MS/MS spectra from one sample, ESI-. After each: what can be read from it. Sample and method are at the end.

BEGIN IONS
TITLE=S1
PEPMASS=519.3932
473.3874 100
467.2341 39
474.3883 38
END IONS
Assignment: Tentative composition C28H55O8-. A better scan would help confirm this. tR 9.0 min.

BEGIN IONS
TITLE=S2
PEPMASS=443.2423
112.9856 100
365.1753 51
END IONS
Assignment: Composition C26H35O6-; not identified further. A better scan would help confirm this. Much of the strong signal is not assigned to this ion. tR 9.1 min.

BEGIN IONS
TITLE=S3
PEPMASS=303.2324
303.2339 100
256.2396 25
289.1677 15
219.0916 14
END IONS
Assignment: Tentative composition C20H31O2-. A better scan would help confirm this. tR 9.1 min.

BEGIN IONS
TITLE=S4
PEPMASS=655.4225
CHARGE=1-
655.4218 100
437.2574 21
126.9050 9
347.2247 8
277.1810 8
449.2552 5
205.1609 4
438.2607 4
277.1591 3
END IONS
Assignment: Ion C39H59O8-, likely [M-H]- of C39H60O8; structure open. tR 9.2 min.

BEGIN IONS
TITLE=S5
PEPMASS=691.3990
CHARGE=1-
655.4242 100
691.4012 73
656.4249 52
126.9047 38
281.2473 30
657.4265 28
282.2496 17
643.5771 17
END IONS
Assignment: Tentative composition C39H60ClO8-. This ion alone may not settle the call. tR 9.2 min.

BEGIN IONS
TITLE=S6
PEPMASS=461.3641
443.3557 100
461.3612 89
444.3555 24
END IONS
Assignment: Composition C29H49O4-; not identified further. A better scan would help confirm this. tR 9.2 min.

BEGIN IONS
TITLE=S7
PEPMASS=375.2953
281.2485 100 C18H33O2- (loss of C3H10OS)
299.0433 71
END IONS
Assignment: Tentative composition C21H43O3S-. This ion alone may not settle the call. Estimated probability 0.64. tR 9.2 min.

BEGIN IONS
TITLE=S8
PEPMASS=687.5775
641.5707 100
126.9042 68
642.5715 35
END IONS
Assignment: Tentative composition C40H79O8-. A better scan would help confirm this. Much of the strong signal is not assigned to this ion. tR 9.2 min.

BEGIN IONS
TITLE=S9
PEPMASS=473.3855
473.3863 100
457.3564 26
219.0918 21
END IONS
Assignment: Tentative composition C27H53O6-. This ion alone may not settle the call. tR 9.4 min.

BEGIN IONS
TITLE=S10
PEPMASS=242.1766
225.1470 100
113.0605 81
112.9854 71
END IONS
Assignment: Ion C13H24NO3-, likely [M-H]- of C13H25NO3; structure open. tR 9.6 min.

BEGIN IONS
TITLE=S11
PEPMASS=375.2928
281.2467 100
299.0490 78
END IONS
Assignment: Tentative composition C21H43O3S-. This ion alone may not settle the call. tR 9.6 min.

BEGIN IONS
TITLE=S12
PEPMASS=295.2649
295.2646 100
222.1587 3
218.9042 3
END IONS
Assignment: Tentative composition C19H35O2-. A better scan would help confirm this. tR 9.6 min.

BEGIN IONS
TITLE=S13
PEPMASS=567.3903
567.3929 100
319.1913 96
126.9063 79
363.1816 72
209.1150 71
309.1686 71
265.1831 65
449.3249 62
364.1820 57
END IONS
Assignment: Tentative composition C32H55O8-. A better scan would help confirm this. tR 9.7 min.

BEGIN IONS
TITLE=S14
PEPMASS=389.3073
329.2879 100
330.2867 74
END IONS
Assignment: Composition C25H41O3-; not identified further. A better scan would help confirm this. tR 9.7 min.

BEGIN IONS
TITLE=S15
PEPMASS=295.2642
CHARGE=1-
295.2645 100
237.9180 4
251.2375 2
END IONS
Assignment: Composition C19H35O2-; not identified further. A better scan would help confirm this. tR 9.7 min.

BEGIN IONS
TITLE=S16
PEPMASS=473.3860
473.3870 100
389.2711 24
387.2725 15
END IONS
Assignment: Tentative composition C27H53O6-. This ion alone may not settle the call. tR 9.8 min.

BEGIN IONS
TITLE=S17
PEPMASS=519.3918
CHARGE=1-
473.3859 100 C27H53O6- (loss of CH2O2)
474.3856 46
475.3906 12
END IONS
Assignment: Composition C28H55O8-; not identified further. A better scan would help confirm this. Estimated probability 0.95. tR 9.8 min.

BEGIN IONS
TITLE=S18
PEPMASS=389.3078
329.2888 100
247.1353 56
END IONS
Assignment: Composition C25H41O3-; not identified further. A better scan would help confirm this. Much of the strong signal is not assigned to this ion. tR 9.8 min.

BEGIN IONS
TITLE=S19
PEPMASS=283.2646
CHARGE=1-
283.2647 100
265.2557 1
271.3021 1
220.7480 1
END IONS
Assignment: Composition C18H35O2-; not identified further. A better scan would help confirm this. tR 9.9 min.

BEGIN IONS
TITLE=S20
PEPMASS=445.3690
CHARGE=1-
177.0921 100 C11H13O2-
162.0689 55 C10H10O2-•
445.3694 35 C29H49O3- precursor
178.0970 8
176.0832 6
163.0712 6
427.3609 3
367.1591 2
112.9848 2
END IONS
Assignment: Likely Tocopherylquinone, CC1=C(C)C(=O)C(CCC(C)(O)CCCC(C)CCCC(C)CCCC(C)C)=C(C)C1=O or a close isomer (C29H50O3, [M-H]-). Estimated probability 0.71. tR 10.0 min.
Chance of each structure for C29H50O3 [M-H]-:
0.71 Tocopherylquinone, CC1=C(C)C(=O)C(CCC(C)(O)CCCC(C)CCCC(C)CCCC(C)C)=C(C)C1=O
0.04 Cc1c(C)c2c(c(C)c1O)CCC(C)(CCCC(C)CCCC(C)CCCC(C)(C)O)O2
0.25 something else

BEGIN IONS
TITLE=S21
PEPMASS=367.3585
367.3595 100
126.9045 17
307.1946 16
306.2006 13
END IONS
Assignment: Tentative composition C24H47O2-. A better scan would help confirm this. tR 10.1 min.

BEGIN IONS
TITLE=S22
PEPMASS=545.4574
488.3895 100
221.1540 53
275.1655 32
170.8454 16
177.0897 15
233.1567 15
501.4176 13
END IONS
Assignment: Ion C35H61O4-, likely [M-H]- of C35H62O4; structure open. tR 10.2 min.

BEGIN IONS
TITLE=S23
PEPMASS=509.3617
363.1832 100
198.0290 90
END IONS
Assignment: Tentative composition C27H54ClO6-. This ion alone may not settle the call. tR 10.3 min.

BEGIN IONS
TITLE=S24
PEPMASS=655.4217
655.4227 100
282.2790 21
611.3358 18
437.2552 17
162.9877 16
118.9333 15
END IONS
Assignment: Composition C39H59O8-; not identified further. A better scan would help confirm this. tR 10.4 min.

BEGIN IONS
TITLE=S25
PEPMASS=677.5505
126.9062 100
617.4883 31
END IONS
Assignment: Reads as inorganic or metal-containing ion. A better scan would help confirm this. Estimated probability 0.78. tR 10.4 min.

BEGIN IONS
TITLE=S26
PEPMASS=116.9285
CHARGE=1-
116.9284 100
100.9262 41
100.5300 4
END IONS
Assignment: Reads as inorganic or metal-containing ion. A better scan would help confirm this. Estimated probability 0.78. tR 10.5 min.

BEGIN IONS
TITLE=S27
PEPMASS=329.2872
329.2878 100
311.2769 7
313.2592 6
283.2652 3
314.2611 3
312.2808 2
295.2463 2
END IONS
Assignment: Tentative composition C20H41OS-. A better scan would help confirm this. tR 10.5 min.

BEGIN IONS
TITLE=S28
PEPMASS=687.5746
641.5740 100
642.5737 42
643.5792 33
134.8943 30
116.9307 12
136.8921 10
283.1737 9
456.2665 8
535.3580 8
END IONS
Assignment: Reads as inorganic or metal-containing ion. Estimated probability 0.80. tR 10.6 min.

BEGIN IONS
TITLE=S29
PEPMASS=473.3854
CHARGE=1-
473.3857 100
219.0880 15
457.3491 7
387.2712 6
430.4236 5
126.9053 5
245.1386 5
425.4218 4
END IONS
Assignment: Composition C27H53O6-; not identified further. A better scan would help confirm this. tR 10.6 min.

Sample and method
Source: Asparagopsis taxiformis
Mass spectrometer: Bruker timsTOF
Study design: Seasonal survey of the red alga Asparagopsis taxiformis at Mediterranean sites, linking metabolite profiles to season and seawater temperature. Extracts of gametophytes were separated into crude and vacuum liquid chromatography fractions and profiled by LC-MS/MS.
Material: gametophyte thalli
Time: Winter
Sampling year: 2022
This injection: temp: 21; sample source: sample
Project: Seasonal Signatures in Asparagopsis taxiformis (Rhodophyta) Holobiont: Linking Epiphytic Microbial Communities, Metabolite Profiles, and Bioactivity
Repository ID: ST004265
